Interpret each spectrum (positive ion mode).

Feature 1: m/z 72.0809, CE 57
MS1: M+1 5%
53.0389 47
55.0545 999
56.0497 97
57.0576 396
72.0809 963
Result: Likely formula C4H9N ([M+H]+, ion C4H10N+). (p = 0.92). tR 103 s.
Annotated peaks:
- 55.0545 C4H7+
- 56.0497 C3H6N+
- 72.0809 C4H10N+ precursor
Possible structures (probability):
- Pyrrolidine, C1CCNC1 as [M+H]+ 25%
- 1-amino-2-methylpropan-2-ol, CC(C)(O)CN as [M+H-H2O]+ 5%
- none of these 70%

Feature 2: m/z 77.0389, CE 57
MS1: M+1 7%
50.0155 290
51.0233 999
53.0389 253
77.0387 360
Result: The ion is C6H5+. Possibly formed in the source. (p = 0.91). tR 82 s.
Annotated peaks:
- 50.0155 C4H2+•
- 51.0233 C4H3+
- 77.0387 C6H5+ precursor

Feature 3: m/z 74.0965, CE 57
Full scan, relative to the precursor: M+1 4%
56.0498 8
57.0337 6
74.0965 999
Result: The ion is C4H12N+. tR 114 s.

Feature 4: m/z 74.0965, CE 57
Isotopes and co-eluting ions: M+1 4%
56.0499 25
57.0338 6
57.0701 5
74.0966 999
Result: Tentative composition C4H12N+. tR 80 s.

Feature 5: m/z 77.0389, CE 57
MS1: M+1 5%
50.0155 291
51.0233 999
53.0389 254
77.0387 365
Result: Tentative composition C6H5+. Possibly formed in the source. (p = 0.67). tR 88 s.
Annotated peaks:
- 50.0155 C4H2+•
- 51.0233 C4H3+
- 77.0387 C6H5+ precursor

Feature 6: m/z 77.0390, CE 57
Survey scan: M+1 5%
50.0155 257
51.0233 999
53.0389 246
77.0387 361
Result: The ion is C6H5+. Possibly formed in the source. (p = 0.91). tR 113 s.
Annotated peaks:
- 50.0155 C4H2+•
- 51.0233 C4H3+
- 77.0387 C6H5+ precursor

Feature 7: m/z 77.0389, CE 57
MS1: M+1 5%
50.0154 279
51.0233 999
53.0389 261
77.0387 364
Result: The ion is C6H5+. Possibly formed in the source. (p = 0.91). tR 77 s.
Annotated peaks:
- 50.0154 C4H2+•
- 51.0233 C4H3+
- 77.0387 C6H5+ precursor

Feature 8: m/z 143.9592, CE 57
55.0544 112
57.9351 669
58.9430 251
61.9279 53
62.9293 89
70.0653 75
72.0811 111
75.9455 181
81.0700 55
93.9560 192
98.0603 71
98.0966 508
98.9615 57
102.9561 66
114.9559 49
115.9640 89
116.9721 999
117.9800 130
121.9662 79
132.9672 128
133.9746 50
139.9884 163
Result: Reads as inorganic or metal-containing ion. (p = 0.80) The spectrum may be mixed. tR 91 s.

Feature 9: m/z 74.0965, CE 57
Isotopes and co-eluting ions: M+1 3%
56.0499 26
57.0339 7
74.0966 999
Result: The ion is C4H12N+. tR 76 s.

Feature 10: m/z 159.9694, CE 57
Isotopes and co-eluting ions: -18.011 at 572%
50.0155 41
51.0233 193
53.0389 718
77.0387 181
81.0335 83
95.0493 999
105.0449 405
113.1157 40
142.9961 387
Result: Unassigned. tR 101 s.

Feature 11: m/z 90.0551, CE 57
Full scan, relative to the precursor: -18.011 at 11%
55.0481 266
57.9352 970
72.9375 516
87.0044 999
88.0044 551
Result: The ion is C3H8NO2+. This scan alone may not settle the call. Much of the strong signal is not assigned to this ion. tR 96 s.

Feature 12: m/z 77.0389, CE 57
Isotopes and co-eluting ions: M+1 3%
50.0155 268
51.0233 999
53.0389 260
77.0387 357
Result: The ion is C6H5+. Possibly formed in the source. (p = 0.91). tR 108 s.
Annotated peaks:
- 50.0155 C4H2+•
- 51.0233 C4H3+
- 77.0387 C6H5+ precursor

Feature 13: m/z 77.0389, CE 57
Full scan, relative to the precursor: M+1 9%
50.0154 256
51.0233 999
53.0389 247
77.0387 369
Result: The ion is C6H5+. Possibly formed in the source. (p = 0.91). tR 98 s.
Annotated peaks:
- 50.0154 C4H2+•
- 51.0233 C4H3+
- 77.0387 C6H5+ precursor

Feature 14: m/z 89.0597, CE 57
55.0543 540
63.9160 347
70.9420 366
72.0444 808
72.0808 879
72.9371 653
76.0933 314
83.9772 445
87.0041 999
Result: The ion is C4H9O2+. This scan alone may not settle the call. Much of the strong signal is not assigned to this ion. tR 94 s.

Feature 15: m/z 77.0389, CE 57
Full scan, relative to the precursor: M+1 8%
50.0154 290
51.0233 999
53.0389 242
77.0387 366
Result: The ion is C6H5+. Possibly formed in the source. (p = 0.91). tR 93 s.
Annotated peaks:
- 50.0154 C4H2+•
- 51.0233 C4H3+
- 77.0387 C6H5+ precursor

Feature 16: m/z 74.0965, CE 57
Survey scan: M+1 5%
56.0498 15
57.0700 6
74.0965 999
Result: Tentative composition C4H12N+. tR 99 s.

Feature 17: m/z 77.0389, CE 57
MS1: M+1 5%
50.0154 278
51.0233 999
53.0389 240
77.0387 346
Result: The ion is C6H5+. Possibly formed in the source. (p = 0.91). tR 103 s.
Annotated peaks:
- 50.0154 C4H2+•
- 51.0233 C4H3+
- 77.0387 C6H5+ precursor

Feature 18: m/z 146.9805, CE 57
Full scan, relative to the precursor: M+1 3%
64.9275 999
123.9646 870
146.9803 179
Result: Reads as inorganic or metal-containing ion. (p = 0.80). tR 110 s.

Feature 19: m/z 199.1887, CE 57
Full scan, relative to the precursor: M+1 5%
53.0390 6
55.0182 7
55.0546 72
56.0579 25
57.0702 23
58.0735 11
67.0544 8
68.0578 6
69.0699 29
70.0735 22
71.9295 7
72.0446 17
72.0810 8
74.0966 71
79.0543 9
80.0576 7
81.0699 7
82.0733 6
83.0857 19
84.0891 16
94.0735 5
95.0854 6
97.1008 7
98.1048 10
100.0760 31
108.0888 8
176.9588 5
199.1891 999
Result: [M+H]+ of C12H23NO; best candidate, uncertain: Azacyclotridecan-2-one, O=C1CCCCCCCCCCCN1. What was isolated is the M+1 isotope of that ion. (p = 0.59). tR 85 s.

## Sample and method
Species named by the depositors: Eggerthella lenta
Acquired on: Thermo Q Exactive HF hybrid Orbitrap
This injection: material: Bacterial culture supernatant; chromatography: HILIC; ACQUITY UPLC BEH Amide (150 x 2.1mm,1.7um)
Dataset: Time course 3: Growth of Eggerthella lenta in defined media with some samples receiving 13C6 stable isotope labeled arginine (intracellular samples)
